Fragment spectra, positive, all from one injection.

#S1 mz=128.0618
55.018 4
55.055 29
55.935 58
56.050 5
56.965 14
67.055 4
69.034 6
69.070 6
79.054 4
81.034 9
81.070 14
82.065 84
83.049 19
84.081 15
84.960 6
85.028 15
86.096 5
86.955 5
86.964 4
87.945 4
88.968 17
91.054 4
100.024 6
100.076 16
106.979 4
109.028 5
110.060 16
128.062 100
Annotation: Reads as inorganic or metal-containing ion. This scan alone may not settle the call. (p = 0.78). Retention time: 166 s.

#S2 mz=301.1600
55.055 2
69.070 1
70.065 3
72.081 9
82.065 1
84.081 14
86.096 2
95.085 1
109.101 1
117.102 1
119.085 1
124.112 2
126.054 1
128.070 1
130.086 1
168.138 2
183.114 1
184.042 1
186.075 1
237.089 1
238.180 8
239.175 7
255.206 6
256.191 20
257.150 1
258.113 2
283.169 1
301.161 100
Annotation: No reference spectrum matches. Formula: undetermined. Low-mass fragments fit 130.086 C6H12NO2+, 119.085 C9H11+, 117.102 C5H13N2O+, 109.101 C8H13+, 95.085 C7H11+, 86.096 C5H12N+, 84.081 C5H10N+, 82.065 C5H8N+, 72.081 C4H10N+, 70.065 C4H8N+, 69.070 C5H9+, 55.055 C4H7+. Often a marker: 84.081 (lysine or pipecolate immonium), 70.065 (proline immonium); isomers are possible. Retention time: 166 s.

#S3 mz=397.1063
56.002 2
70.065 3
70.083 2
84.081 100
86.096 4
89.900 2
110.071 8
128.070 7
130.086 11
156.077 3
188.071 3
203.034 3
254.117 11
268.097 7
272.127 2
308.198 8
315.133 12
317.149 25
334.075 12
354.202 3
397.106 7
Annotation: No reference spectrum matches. Formula candidates: C17H21N2O7S+ (74% of fragment height). Neutral losses: SO3 to 317.149. Low-mass fragments fit 130.086 C6H12NO2+, 128.070 C6H10NO2+, 110.071 C5H8N3+, 84.081 C5H10N+. Often a marker: 84.081 (lysine or pipecolate immonium); isomers are possible. Retention time: 166 s.

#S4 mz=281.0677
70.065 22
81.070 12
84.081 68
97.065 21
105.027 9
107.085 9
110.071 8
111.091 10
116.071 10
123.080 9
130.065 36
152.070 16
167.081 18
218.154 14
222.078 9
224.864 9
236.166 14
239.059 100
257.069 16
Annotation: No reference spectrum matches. Formula: undetermined. Low-mass fragments fit 167.081 C8H11N2O2+, 152.070 C8H10NO2+, 130.065 C9H8N+, 116.071 C5H10NO2+, 111.091 C6H11N2+, 107.085 C8H11+, 97.065 C6H9O+, 84.081 C5H10N+, 81.070 C6H9+, 70.065 C4H8N+. Often a marker: 130.065 (indole methylene), 84.081 (lysine or pipecolate immonium), 70.065 (proline immonium); isomers are possible. Retention time: 166 s.

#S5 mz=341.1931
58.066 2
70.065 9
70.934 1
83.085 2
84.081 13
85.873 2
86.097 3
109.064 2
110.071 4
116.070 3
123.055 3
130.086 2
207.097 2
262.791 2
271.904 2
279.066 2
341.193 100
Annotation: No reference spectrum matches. Formula candidates: C14H25N6O4+ (71% of fragment height). Low-mass fragments fit 130.086 C6H12NO2+, 116.070 C5H10NO2+, 110.071 C5H8N3+, 86.097 C5H12N+, 84.081 C5H10N+, 83.085 C6H11+, 70.065 C4H8N+, 58.066 C3H8N+. Often a marker: 110.071 (histidine immonium), 86.097 (leucine or isoleucine immonium), 84.081 (lysine or pipecolate immonium); isomers are possible. Retention time: 167 s.

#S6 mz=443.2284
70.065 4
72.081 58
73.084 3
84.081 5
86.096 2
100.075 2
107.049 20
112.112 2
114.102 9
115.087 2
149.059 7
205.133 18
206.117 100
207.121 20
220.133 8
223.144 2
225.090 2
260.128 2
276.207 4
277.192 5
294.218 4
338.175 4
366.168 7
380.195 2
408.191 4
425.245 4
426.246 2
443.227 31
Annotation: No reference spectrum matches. Formula candidates: C23H31N4O5+ (94% of fragment height). Low-mass fragments fit 114.102 C5H12N3+, 107.049 C7H7O+, 84.081 C5H10N+, 72.081 C4H10N+. Retention time: 168 s.

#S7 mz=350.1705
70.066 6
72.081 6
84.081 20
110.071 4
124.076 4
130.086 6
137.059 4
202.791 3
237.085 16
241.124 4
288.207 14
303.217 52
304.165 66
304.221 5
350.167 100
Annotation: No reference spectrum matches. Formula: undetermined. Neutral losses: CH2O2 to 304.165. Low-mass fragments fit 124.076 C7H10NO+, 110.071 C5H8N3+, 84.081 C5H10N+, 72.081 C4H10N+, 70.066 C4H8N+. Often a marker: 84.081 (lysine or pipecolate immonium); isomers are possible. Retention time: 168 s.

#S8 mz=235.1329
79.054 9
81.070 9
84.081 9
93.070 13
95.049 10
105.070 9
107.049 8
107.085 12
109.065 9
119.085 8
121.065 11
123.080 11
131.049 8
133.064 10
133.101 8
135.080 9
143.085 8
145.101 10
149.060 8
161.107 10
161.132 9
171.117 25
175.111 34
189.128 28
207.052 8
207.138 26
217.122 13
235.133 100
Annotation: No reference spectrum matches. Formula: undetermined. Neutral losses: CO to 207.138, CH2O2 to 189.128, C2H4O2 to 175.111, CH2O2 + H2O to 171.117. Low-mass fragments fit 171.117 C13H15+, 161.132 C12H17+, 161.107 C10H13N2+, 145.101 C11H13+, 143.085 C11H11+, 135.080 C9H11O+, 133.101 C10H13+, 121.065 C8H9O+, 119.085 C9H11+, 109.065 C7H9O+, 107.085 C8H11+, 107.049 C7H7O+, 105.070 C8H9+, 95.049 C6H7O+, 93.070 C7H9+, 84.081 C5H10N+, 81.070 C6H9+, 79.054 C6H7+. Often a marker: 84.081 (lysine or pipecolate immonium); isomers are possible. Retention time: 168 s.

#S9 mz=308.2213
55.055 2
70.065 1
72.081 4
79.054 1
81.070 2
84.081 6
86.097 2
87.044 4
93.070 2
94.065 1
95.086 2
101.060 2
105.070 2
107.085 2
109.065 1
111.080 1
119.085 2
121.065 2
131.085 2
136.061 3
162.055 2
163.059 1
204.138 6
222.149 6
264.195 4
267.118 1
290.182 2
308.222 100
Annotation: Likely formula C18H29NO3 ([M+H]+, ion C18H30NO3+). This scan alone may not settle the call. (p = 0.74). Retention time: 169 s.
Peaks: 308.222 = C18H30NO3+ (precursor); 264.195 = C16H26NO2+ (C2H4O lost); 222.149 = C13H20NO2+ (C5H10O lost); 204.138 = C13H18NO+ (C5H12O2 lost); 162.055 = C9H8NO2+ (C9H22O lost); 131.085 = C10H11+ (C8H19NO3 lost); 121.065 = C8H9O+ (C10H21NO2 lost); 119.085 = C9H11+ (C9H19NO3 lost); 111.080 = C7H11O+ (C11H19NO2 lost); 109.065 = C7H9O+ (C11H21NO2 lost); 107.085 = C8H11+; 105.070 = C8H9+; 101.060 = C5H9O2+; 95.086 = C7H11+; 94.065 = C6H8N+; 93.070 = C7H9+; 87.044 = C4H7O2+; 86.097 = C5H12N+; 84.081 = C5H10N+; 81.070 = C6H9+; 79.054 = C6H7+; 72.081 = C4H10N+; 70.065 = C4H8N+; 55.055 = C4H7+

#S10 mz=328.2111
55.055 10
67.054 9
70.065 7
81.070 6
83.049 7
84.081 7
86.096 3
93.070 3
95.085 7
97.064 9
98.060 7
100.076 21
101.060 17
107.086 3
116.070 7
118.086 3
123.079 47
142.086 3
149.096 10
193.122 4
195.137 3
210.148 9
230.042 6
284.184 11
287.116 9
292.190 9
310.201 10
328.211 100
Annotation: Composition C17H30NO5+; not identified further. (p = 0.92). Retention time: 169 s.
Peaks: 328.211 = C17H30NO5+ (precursor); 310.201 = C17H28NO4+ (H2O lost); 292.190 = C17H26NO3+ (2 H2O lost); 284.184 = C15H26NO4+ (C2H4O lost); 210.148 = C12H20NO2+ (C5H10O3 lost); 195.137 = C12H19O2+ (C5H11NO3 lost); 193.122 = C12H17O2+ (C5H13NO3 lost); 149.096 = C10H13O+ (C7H17NO4 lost); 142.086 = C7H12NO2+ (C10H18O3 lost); 118.086 = C5H12NO2+; 116.070 = C5H10NO2+; 107.086 = C8H11+; 101.060 = C5H9O2+; 100.076 = C5H10NO+; 98.060 = C5H8NO+; 97.064 = C6H9O+; 95.085 = C7H11+; 93.070 = C7H9+; 86.096 = C5H12N+; 84.081 = C5H10N+; 83.049 = C5H7O+; 81.070 = C6H9+; 70.065 = C4H8N+; 67.054 = C5H7+; 55.055 = C4H7+

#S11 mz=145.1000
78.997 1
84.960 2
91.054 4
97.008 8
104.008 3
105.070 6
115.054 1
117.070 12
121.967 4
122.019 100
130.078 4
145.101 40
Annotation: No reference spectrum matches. Formula: undetermined. Neutral losses: C2H4 to 117.070. Low-mass fragments fit 117.070 C9H9+, 105.070 C8H9+. Retention time: 169 s.

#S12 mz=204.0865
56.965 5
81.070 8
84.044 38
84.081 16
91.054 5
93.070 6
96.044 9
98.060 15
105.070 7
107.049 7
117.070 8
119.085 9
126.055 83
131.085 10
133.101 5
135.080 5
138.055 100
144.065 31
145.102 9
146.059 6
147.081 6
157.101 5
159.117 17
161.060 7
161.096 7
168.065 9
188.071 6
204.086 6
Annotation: Likely N-acetylglucosamine, CC(=O)NC1C(O)OC(CO)C(O)C1O or a close isomer (C8H15NO6, [M+H-H2O]+). Likely class: Organooxygen compounds. (p = 0.74). Retention time: 169 s.
Candidates for C8H15NO6 [M+H-H2O]+, with the chance of each: N-acetylglucosamine, CC(=O)NC1C(O)OC(CO)C(O)C1O (25%); N-Acetyl-D-Mannosamine, CC(=O)NC(C=O)C(O)C(O)C(O)CO (5%); none of these (70%)
Peaks: 204.086 = C8H14NO5+ (precursor); 168.065 = C8H10NO3+ (2 H2O lost); 144.065 = C6H10NO3+ (C2H4O2 lost); 138.055 = C7H8NO2+ (CH6O3 lost); 126.055 = C6H8NO2+ (C2H6O3 lost); 107.049 = C7H7O+ (CH7NO4 lost); 98.060 = C5H8NO+ (C3H6O4 lost); 96.044 = C5H6NO+ (C3H8O4 lost); 93.070 = C7H9+ (CH5NO5 lost); 91.054 = C7H7+ (CH7NO5 lost); 84.081 = C5H10N+ (C3H4O5 lost); 84.044 = C4H6NO+ (C4H8O4 lost); 81.070 = C6H9+ (C2H5NO5 lost)

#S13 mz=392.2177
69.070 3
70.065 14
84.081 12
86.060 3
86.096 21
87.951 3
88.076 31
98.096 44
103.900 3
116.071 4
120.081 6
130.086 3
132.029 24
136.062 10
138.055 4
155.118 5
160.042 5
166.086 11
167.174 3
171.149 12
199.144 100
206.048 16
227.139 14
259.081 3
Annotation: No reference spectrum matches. Formula candidates: C20H30N3O5+ (90% of fragment height). Top candidate: [M+H]+ of C20H29N3O5. Under C20H30N3O5+: main product ions: 227.139 C11H19N2O3+, 199.144 C10H19N2O2+, 171.149 C9H19N2O+, 166.086 C9H12NO2+, 155.118 C8H15N2O+, 132.029 C4H6NO4+, 120.081 C8H10N+, 98.096 C6H12N+, 88.076 C4H10NO+, 86.096 C5H12N+, 84.081 C5H10N+, 70.065 C4H8N+. Retention time: 170 s.

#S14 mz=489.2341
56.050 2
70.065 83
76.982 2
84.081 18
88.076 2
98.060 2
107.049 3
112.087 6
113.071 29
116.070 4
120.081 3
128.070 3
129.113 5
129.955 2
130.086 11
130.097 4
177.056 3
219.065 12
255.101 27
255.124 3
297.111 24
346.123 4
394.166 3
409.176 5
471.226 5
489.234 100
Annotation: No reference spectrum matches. Formula candidates: C24H33N4O7+ (90% of fragment height). Low-mass fragments fit 130.086 C6H12NO2+, 129.113 C5H13N4+, 113.071 C5H9N2O+, 112.087 C5H10N3+, 84.081 C5H10N+, 70.065 C4H8N+. Often a marker: 84.081 (lysine or pipecolate immonium), 70.065 (proline immonium); isomers are possible. Retention time: 170 s.

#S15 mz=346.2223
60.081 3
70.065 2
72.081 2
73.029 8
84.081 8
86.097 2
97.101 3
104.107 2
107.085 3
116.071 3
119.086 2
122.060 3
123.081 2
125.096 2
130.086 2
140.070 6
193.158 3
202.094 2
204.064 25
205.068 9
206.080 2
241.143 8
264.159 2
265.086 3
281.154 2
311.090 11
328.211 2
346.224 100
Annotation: Ion formula probably C17H32NO6+. This scan alone may not settle the call. Retention time: 171 s.

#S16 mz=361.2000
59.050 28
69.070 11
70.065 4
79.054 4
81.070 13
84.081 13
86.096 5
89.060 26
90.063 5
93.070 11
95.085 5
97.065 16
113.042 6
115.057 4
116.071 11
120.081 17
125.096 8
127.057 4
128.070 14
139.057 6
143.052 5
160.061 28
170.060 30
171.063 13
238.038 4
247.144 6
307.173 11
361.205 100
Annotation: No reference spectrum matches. Formula: undetermined. Low-mass fragments fit 128.070 C6H10NO2+, 125.096 C8H13O+, 120.081 C8H10N+, 116.071 C5H10NO2+, 97.065 C6H9O+, 95.085 C7H11+, 93.070 C7H9+, 89.060 C4H9O2+, 86.096 C5H12N+, 84.081 C5H10N+, 81.070 C6H9+, 79.054 C6H7+, 70.065 C4H8N+, 69.070 C5H9+, 59.050 C3H7O+. Often a marker: 120.081 (phenylalanine immonium), 89.060 (polyethylene glycol unit), 86.096 (leucine or isoleucine immonium); isomers are possible. Retention time: 172 s.

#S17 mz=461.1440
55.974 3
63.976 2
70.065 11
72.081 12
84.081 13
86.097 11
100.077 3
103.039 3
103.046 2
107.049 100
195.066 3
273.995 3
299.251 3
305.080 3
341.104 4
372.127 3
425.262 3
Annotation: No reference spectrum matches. Formula: undetermined. Low-mass fragments fit 107.049 C7H7O+, 86.097 C5H12N+, 84.081 C5H10N+, 72.081 C4H10N+, 70.065 C4H8N+. Retention time: 173 s.

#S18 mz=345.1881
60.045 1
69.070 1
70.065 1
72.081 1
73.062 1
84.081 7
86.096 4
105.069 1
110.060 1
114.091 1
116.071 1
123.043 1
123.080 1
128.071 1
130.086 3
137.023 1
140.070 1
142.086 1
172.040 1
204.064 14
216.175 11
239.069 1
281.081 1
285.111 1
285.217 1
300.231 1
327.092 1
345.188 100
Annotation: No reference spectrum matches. Formula: undetermined. Low-mass fragments fit 140.070 C7H10NO2+, 130.086 C6H12NO2+, 128.071 C6H10NO2+, 116.071 C5H10NO2+, 110.060 C6H8NO+, 86.096 C5H12N+, 84.081 C5H10N+, 72.081 C4H10N+, 70.065 C4H8N+, 69.070 C5H9+. Often a marker: 86.096 (leucine or isoleucine immonium), 84.081 (lysine or pipecolate immonium); isomers are possible. Retention time: 173 s.

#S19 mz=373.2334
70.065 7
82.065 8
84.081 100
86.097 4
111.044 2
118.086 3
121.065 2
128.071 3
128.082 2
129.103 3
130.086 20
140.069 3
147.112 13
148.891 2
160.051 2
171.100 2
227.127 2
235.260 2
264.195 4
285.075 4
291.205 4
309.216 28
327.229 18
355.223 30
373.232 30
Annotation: Likely formula C18H32N2O6 ([M+H]+, ion C18H33N2O6+). (p = 0.74). Retention time: 174 s.
Peaks: 373.232 = C18H33N2O6+ (precursor); 355.223 = C18H31N2O5+ (H2O lost); 327.229 = C17H31N2O4+ (CH2O2 lost); 309.216 = C17H29N2O3+ (CH2O2 + H2O lost); 264.195 = C16H26NO2+ (C2H7NO4 lost); 147.112 = C6H15N2O2+; 130.086 = C6H12NO2+; 86.097 = C5H12N+; 84.081 = C5H10N+; 82.065 = C5H8N+; 70.065 = C4H8N+

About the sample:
Organism or sample type: Mus musculus
Mass spectrometer: Q Exactive
Preparation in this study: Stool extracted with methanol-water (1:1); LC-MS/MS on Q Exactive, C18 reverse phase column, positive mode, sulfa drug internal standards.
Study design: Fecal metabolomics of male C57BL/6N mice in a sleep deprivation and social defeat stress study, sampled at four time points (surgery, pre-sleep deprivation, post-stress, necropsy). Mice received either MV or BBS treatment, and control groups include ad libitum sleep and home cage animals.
Strain: C57BL/6N
Extract: methanol-water (1:1)
Treatment: MV
Sleep: ad libitum
Latitude and longitude as deposited: 42.06 N, 87.67 W
Material: stool
Method: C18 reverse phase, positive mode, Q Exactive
Time: pre sleep deprivation
Title: ONR Primary - Stool
Keywords: sleep, GNPS, ONR, Stool, Metabolomics
Repository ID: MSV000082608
